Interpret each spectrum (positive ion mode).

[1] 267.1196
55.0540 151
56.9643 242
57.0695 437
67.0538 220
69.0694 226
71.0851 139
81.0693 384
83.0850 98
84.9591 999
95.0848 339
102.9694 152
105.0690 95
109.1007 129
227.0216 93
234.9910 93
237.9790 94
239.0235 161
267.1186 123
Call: Ion formula probably C12H20NaO5+. This ion alone may not settle the call. tR 10.7 min.
Peaks:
  55.0540 C4H7+
  57.0695 C4H9+
  67.0538 C5H7+
  69.0694 C5H9+
  71.0851 C5H11+
  81.0693 C6H9+
  83.0850 C6H11+
  95.0848 C7H11+
  105.0690 C8H9+
  109.1007 C8H13+
  267.1186 C12H20NaO5+ precursor

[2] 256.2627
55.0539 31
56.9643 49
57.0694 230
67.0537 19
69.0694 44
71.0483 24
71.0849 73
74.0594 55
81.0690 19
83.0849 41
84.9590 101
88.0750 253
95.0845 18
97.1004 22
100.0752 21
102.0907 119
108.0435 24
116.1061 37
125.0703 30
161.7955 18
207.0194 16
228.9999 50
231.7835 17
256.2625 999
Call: Likely Palmitamide, CCCCCCCCCCCCCCCC(N)=O or a close isomer (C16H33NO, [M+H]+). tR 10.8 min.
Possible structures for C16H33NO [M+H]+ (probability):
  Palmitamide, CCCCCCCCCCCCCCCC(N)=O: 0.44
  something else: 0.56
Peaks:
  55.0539 C4H7+
  57.0694 C4H9+
  67.0537 C5H7+
  69.0694 C5H9+
  71.0483 C4H7O+
  71.0849 C5H11+
  74.0594 C3H8NO+
  81.0690 C6H9+
  83.0849 C6H11+
  88.0750 C4H10NO+
  95.0845 C7H11+
  97.1004 C7H13+
  100.0752 C5H10NO+
  102.0907 C5H12NO+
  116.1061 C6H14NO+
  256.2625 C16H34NO+ precursor

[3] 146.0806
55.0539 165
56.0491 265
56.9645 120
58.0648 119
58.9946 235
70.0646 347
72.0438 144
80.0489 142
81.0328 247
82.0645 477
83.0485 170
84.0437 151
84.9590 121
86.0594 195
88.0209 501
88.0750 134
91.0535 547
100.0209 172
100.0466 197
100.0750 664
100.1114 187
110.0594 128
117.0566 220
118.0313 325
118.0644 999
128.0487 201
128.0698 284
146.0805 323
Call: Ion formula probably C6H12NO3+. tR 10.8 min.

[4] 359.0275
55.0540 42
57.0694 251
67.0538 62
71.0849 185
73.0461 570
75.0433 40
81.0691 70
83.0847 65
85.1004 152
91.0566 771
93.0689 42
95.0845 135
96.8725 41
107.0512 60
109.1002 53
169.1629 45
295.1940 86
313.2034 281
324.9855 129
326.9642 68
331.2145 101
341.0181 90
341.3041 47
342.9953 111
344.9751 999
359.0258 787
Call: Small ions: 109.1002 C8H13+, 95.0845 C7H11+, 85.1004 C6H13+, 83.0847 C6H11+, 81.0691 C6H9+, 71.0849 C5H11+, 67.0538 C5H7+, 57.0694 C4H9+. No formula scored well. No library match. tR 10.8 min.

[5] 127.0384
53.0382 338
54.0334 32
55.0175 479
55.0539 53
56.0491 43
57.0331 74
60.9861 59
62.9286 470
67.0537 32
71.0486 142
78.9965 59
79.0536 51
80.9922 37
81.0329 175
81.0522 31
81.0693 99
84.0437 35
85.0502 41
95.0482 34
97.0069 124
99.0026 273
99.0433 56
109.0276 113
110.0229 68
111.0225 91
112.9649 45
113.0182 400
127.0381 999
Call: Ion formula probably C6H7O3+. tR 10.8 min.

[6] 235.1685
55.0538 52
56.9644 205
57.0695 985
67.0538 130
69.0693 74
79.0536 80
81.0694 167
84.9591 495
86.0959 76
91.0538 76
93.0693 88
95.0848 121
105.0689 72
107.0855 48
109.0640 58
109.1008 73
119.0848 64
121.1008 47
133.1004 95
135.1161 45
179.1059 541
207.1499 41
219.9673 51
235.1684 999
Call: Tentatively 3,5-Ditert-butyl-4-hydroxybenzaldehyde, CC(C)(C)c1cc(C=O)cc(C(C)(C)C)c1O or a related isomer (C15H22O2, [M+H]+). tR 10.8 min.
Possible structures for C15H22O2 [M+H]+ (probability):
  3,5-Ditert-butyl-4-hydroxybenzaldehyde, CC(C)(C)c1cc(C=O)cc(C(C)(C)C)c1O: 0.18
  3,5-Di-tert-butylsalicylaldehyde, CC(C)(C)c1cc(C=O)c(O)c(C(C)(C)C)c1: 0.12
  something else: 0.70
Peaks:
  55.0538 C4H7+
  57.0695 C4H9+
  67.0538 C5H7+
  69.0693 C5H9+
  79.0536 C6H7+
  81.0694 C6H9+
  91.0538 C7H7+
  93.0693 C7H9+
  95.0848 C7H11+
  105.0689 C8H9+
  107.0855 C8H11+
  109.0640 C7H9O+
  109.1008 C8H13+
  119.0848 C9H11+
  121.1008 C9H13+
  133.1004 C10H13+
  135.1161 C10H15+
  179.1059 C11H15O2+ (loss of C4H8)
  235.1684 C15H23O2+ precursor

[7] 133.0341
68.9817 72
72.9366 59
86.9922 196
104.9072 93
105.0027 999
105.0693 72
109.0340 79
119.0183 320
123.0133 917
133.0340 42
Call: Probably not a sample metabolite as such: magnesium adduct ion, MgC3H9O4+. tR 10.8 min.

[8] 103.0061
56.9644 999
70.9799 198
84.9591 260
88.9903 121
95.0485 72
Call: Reads as inorganic or metal-containing ion. tR 10.8 min.

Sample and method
Sample origin: Homo sapiens
MS platform: Orbitrap Fusion Lumos
Preparation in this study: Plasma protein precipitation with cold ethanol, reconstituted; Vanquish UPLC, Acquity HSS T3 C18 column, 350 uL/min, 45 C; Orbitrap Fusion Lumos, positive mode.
Material: plasma (NIST SRM 1950)
Extract: cold ethanol protein precipitation
Method: C18 HSS T3, positive mode
Study: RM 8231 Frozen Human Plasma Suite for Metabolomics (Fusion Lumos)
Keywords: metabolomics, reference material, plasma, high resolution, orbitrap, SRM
